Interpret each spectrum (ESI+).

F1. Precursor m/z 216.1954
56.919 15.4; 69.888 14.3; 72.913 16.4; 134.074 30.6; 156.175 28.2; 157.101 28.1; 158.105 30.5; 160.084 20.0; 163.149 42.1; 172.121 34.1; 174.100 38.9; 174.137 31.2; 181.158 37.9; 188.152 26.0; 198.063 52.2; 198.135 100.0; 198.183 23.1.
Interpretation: Composition C12H26NO2+; not identified further. Retention time: 356 s.

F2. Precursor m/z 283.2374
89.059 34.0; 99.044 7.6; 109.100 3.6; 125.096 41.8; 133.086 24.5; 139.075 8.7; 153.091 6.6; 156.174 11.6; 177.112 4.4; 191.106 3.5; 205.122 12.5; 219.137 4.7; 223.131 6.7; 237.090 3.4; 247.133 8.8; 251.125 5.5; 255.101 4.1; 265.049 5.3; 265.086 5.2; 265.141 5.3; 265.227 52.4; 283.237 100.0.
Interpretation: Tentative composition C16H31N2O2+. Retention time: 358 s.
Peak assignments: 99.044 = C5H7O2+ loss of C11H24N2 | 109.100 = C8H13+ loss of C8H18N2O2 | 125.096 = C8H13O+ loss of C8H18N2O | 139.075 = C8H11O2+ loss of C8H20N2 | 153.091 = C9H13O2+ loss of C7H18N2 | 156.174 = C10H22N+ loss of C6H9NO2 | 265.227 = C16H29N2O+ loss of H2O | 283.237 = C16H31N2O2+ precursor

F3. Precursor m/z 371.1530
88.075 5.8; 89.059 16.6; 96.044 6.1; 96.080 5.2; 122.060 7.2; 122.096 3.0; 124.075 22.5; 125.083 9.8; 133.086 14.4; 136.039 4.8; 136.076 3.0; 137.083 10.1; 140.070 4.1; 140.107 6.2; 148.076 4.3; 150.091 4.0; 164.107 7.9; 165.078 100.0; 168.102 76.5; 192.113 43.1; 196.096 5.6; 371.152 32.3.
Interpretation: Tentative composition C19H23N4O2S+. Retention time: 367 s.
Peak assignments: 88.075 = C4H10NO+ | 96.044 = C5H6NO+ | 96.080 = C6H10N+ | 122.060 = C7H8NO+ | 124.075 = C7H10NO+ | 136.039 = C7H6NO2+ | 137.083 = C8H11NO+• | 140.070 = C7H10NO2+ | 140.107 = C8H14NO+ | 148.076 = C9H10NO+ | 150.091 = C9H12NO+ | 164.107 = C10H14NO+ | 165.078 = C9H11NO2+• | 168.102 = C9H14NO2+ | 192.113 = C10H14N3O+ loss of C9H9NOS | 371.152 = C19H23N4O2S+ precursor
Structure candidates, most likely first: CCN(CCO)c1ccc(N=Nc2sc3cc(OC)ccc3[n+]2C)cc1 as [M]+ (0.30) | CCOc1ccc2nc(N=Nc3ccc(N(CC)CCO)cc3)sc2c1 as [M+H]+ (0.04) | other (0.66)

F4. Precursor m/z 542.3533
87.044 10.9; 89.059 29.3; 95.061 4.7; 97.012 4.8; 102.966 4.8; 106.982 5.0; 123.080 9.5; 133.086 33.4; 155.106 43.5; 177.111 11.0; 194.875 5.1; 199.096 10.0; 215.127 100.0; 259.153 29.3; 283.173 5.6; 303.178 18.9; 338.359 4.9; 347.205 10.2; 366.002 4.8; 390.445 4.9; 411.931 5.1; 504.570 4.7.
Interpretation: Likely formula C25H48O11 ([M+NH4]+, ion C25H52NO11+). This scan alone may not settle the call. Retention time: 351 s.
Peak assignments: 87.044 = C4H7O2+ | 89.059 = C4H9O2+ | 97.012 = CH5O5+ | 123.080 = C8H11O+ | 133.086 = C6H13O3+ | 155.106 = C9H15O2+ | 177.111 = C8H17O4+ | 199.096 = C10H15O4+ | 215.127 = C11H19O4+ | 259.153 = C13H23O5+

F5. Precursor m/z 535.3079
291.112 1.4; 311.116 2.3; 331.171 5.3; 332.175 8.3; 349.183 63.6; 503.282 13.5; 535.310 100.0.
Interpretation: Likely formula C24H48O11 ([M+Na]+, ion C24H48NaO11+). Another ion of the same compound would help confirm this. Retention time: 364 s.
Peak assignments: 331.171 = C14H28NaO7+ | 349.183 = C14H30NaO8+ loss of C10H18O3 | 503.282 = C23H44NaO10+ loss of CH4O | 535.310 = C24H48NaO11+ precursor

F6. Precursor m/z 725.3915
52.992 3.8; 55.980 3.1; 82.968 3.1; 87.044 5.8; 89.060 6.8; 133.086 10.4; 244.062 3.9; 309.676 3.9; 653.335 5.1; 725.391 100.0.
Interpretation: Likely formula C32H62O16 ([M+Na]+, ion C32H62NaO16+). Another ion of the same compound would help confirm this. Retention time: 349 s.
Peak assignments: 87.044 = C4H7O2+ | 89.060 = C4H9O2+ | 133.086 = C6H13O3+ | 725.391 = C32H62NaO16+ precursor

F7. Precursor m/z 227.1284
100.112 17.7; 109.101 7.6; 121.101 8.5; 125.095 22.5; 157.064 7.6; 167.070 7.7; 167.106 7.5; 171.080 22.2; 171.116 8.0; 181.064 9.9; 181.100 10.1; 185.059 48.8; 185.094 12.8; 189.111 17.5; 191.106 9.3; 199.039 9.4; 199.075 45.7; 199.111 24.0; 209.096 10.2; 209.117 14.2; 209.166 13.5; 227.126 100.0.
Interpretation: Neutral losses: 2 H2O to 191.106, C2H4O2 to 167.106. Fragments with one fitting formula: 167.070 C9H11O3+, 125.095 C8H13O+, 121.101 C9H13+, 109.101 C8H13+. No confident formula. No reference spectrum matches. Retention time: 342 s.

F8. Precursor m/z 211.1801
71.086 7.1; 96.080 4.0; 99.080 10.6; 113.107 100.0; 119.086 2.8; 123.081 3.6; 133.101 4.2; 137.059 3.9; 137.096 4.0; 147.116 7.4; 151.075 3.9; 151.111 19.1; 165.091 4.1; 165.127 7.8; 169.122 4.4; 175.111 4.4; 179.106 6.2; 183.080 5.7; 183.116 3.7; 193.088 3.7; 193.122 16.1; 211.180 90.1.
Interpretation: Likely formula C12H22N2O ([M+H]+, ion C12H23N2O+). Retention time: 365 s.
Peak assignments: 71.086 = C5H11+ loss of C7H12N2O | 96.080 = C6H10N+ loss of C6H13NO | 99.080 = C6H11O+ loss of C6H12N2 | 113.107 = C6H13N2+ loss of C6H10O | 133.101 = C10H13+ loss of C2H10N2O | 147.116 = C11H15+ loss of CH8N2O | 151.111 = C10H15O+ loss of C2H8N2 | 165.127 = C11H17O+ loss of CH6N2 | 211.180 = C12H23N2O+ precursor
Structure candidates for C12H22N2O [M+H]+, most likely first: N-(5-cyanopentyl)hexanamide, CCCCCC(=O)NCCCCCC#N (0.28) | CC(C)(C)CC(=O)N1CCC2CNCC21 (0.05) | other (0.67)

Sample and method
Source given for the study: environmental samples
Acquired on: LTQ Orbitrap Elite
This injection: material: sea spray aerosol on filter
Dataset: IB2020 Ocean-Air transport Non-targted MS/MS pos/neg mode (Full Dataset)
